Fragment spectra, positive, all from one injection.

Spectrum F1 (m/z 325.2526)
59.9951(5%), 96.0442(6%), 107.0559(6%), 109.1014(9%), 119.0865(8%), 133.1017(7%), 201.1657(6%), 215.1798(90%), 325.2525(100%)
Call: Best ion formula, uncertain: C23H33O+. It comes off at 324 s.
Fragment ions: 109.1014 = C8H13+ | 119.0865 = C9H11+ | 133.1017 = C10H13+ | 215.1798 = C16H23+ | 325.2525 = precursor
Candidates, with the chance of each: 10% C#CCOCC=C(C)C=CC=C(C)C=CC1=C(C)CCCC1(C)C as [M+H]+ | 4% 2,8-bis(4-methylphenyl)nonan-5-ol, Cc1ccc(C(C)CCC(O)CCC(C)c2ccc(C)cc2)cc1 as [M+H]+ | 4% C=CC1(C)CC=C2C(CCC3C(C)(CC=CC(=O)O)CCCC23C)C1 as [M+H-H2O]+ | 82% something else

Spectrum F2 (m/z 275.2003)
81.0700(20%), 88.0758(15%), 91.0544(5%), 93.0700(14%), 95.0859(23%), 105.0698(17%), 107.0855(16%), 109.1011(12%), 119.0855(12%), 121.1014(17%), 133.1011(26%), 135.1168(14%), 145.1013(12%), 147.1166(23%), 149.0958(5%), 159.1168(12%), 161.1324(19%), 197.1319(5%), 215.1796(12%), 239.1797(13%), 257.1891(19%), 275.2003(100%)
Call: Precursor loses H2O to 257.1891, 2 H2O to 239.1797, C2H4O2 to 215.1796. By mass alone: 161.1324 C12H17+, 159.1168 C12H15+, 149.0958 C10H13O+, 147.1166 C11H15+, 145.1013 C11H13+, 135.1168 C10H15+, 133.1011 C10H13+, 121.1014 C9H13+, 119.0855 C9H11+, 109.1011 C8H13+, 107.0855 C8H11+, 105.0698 C8H9+, 95.0859 C7H11+, 93.0700 C7H9+, 91.0544 C7H7+, 81.0700 C6H9+. Formula: undetermined. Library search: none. It comes off at 313 s.

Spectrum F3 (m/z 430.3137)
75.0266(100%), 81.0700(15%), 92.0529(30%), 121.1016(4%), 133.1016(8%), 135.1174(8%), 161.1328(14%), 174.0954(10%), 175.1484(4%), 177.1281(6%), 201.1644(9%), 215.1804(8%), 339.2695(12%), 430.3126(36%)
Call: C27H44NOS+; most likely C27H47NO3S as [M+H-2H2O]+. No structure assigned. It comes off at 318 s.
Fragment ions: 75.0266 = C3H7S+ | 81.0700 = C6H9+ | 92.0529 = C3H10NS+ | 121.1016 = C9H13+ | 133.1016 = C10H13+ | 135.1174 = C10H15+ | 161.1328 = C12H17+ | 174.0954 = C8H16NOS+ | 175.1484 = C13H19+ | 177.1281 = C12H17O+ | 201.1644 = C15H21+ | 215.1804 = C16H23+ | 339.2695 = C24H35O+ (C3H9NS lost) | 430.3126 = precursor
Candidates for C27H47NO3S [M+H-2H2O]+, with the chance of each: 24% CSCCNC(=O)CCC(C)C1CCC2C3C(O)CC4CC(O)CCC4(C)C3CCC12C | 11% CSCCNC(=O)CCC(C)C1CCC2C3CC(O)C4CC(O)CCC4(C)C3CCC12C (in silico) | 4% CSCCNC(=O)CCC(C)C1CCC2C3CCC4CC(O)CCC4(C)C3CC(O)C12C | 61% something else

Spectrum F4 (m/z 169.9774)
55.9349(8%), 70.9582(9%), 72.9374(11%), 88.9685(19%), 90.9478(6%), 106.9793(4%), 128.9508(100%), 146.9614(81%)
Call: Reads as inorganic or metal-containing ion. It comes off at 328 s.

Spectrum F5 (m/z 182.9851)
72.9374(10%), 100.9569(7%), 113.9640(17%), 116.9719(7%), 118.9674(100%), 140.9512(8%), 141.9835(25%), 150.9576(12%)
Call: Reads as inorganic or metal-containing ion. It comes off at 328 s.

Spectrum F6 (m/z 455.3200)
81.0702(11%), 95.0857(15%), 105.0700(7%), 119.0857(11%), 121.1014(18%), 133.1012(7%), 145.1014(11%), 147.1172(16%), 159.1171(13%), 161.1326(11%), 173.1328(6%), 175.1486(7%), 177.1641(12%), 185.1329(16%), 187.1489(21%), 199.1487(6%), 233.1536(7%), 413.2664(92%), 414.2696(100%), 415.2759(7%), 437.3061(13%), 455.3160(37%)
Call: By mass alone: 173.1328 C13H17+, 161.1326 C12H17+, 159.1171 C12H15+, 147.1172 C11H15+, 145.1014 C11H13+, 133.1012 C10H13+, 121.1014 C9H13+, 119.0857 C9H11+, 105.0700 C8H9+, 95.0857 C7H11+, 81.0702 C6H9+. Formula: undetermined. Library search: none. It comes off at 315 s.

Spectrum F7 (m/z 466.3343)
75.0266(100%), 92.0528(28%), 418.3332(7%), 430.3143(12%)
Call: [M+H]+ of C27H47NO3S; a weak lead is CSCCNC(=O)CCC(C)C1CCC2C3C(O)CC4CC(O)CCC4(C)C3CCC12C or something close to it. Likely class: Steroids and steroid derivatives. It comes off at 317 s.
Fragment ions: 75.0266 = C3H7S+ | 92.0528 = C3H10NS+ | 418.3332 = C26H44NO3+ (CH4S lost) | 430.3143 = C27H44NOS+ (2 H2O lost)
Candidates for C27H47NO3S [M+H]+, with the chance of each: 20% CSCCNC(=O)CCC(C)C1CCC2C3C(O)CC4CC(O)CCC4(C)C3CCC12C | 8% CSCCNC(=O)CCC(C)C1CCC2C3CCC4CC(O)CCC4(C)C3CC(O)C12C | 5% CSCCNC(=O)CCC(C)C1CCC2C3CC(O)C4CC(O)CCC4(C)C3CCC12C (in silico) | 67% something else

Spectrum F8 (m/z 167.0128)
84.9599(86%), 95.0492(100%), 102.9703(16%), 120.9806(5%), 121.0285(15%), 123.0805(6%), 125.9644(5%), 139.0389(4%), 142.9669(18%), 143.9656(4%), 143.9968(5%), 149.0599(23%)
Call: Reads as inorganic or metal-containing ion. It comes off at 331 s.

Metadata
Organism: Rattus
MS platform: Q Exactive
Preparation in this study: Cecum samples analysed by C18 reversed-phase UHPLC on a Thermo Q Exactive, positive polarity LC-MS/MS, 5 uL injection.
Material: cecum
Method: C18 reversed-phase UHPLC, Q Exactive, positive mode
Data set: SEED - Rat Cecum
